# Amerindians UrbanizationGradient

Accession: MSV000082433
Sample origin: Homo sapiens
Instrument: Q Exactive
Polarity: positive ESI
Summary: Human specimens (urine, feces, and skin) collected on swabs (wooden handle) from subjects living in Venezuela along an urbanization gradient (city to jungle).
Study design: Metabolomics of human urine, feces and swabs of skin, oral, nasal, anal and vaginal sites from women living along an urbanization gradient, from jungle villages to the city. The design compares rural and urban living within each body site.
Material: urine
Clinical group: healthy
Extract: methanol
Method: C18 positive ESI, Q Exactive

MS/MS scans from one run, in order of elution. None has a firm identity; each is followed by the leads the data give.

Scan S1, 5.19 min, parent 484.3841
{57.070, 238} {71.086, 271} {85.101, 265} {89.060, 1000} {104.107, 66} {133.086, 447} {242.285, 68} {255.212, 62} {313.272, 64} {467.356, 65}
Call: [M+NH4]+ of C24H50O8; a weak lead is CCCCCCCCCCOCCOCCOCCOCCOCCOCCOCCO or something close to it. Likely class: Organooxygen compounds.
Chance of each structure for C24H50O8 [M+NH4]+: CCCCCCCCCCOCCOCCOCCOCCOCCOCCOCCO, p=64%; something else, p=36%

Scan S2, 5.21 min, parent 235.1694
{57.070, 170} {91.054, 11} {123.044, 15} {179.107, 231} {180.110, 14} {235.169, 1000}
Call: Losses from the precursor: C4H8 to 179.107. [M+H]+ of C15H22O2; a weak lead is 3,5-Ditert-butyl-4-hydroxybenzaldehyde, CC(C)(C)c1cc(C=O)cc(C(C)(C)C)c1O or something close to it.
Chance of each structure for C15H22O2 [M+H]+: 3,5-Ditert-butyl-4-hydroxybenzaldehyde, CC(C)(C)c1cc(C=O)cc(C(C)(C)C)c1O, p=44%; 3,5-Di-tert-butylsalicylaldehyde, CC(C)(C)c1cc(C=O)c(O)c(C(C)(C)C)c1, p=6%; something else, p=50%

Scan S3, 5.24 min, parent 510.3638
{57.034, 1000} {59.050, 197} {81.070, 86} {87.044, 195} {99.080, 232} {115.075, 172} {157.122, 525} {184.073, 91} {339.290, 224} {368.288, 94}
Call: By mass alone: 87.044 C4H7O2+, 81.070 C6H9+, 59.050 C3H7O+, 57.034 C3H5O+. Ranked ion formulas (unconfirmed): C29H52NO4S+ (93% of fragment height).
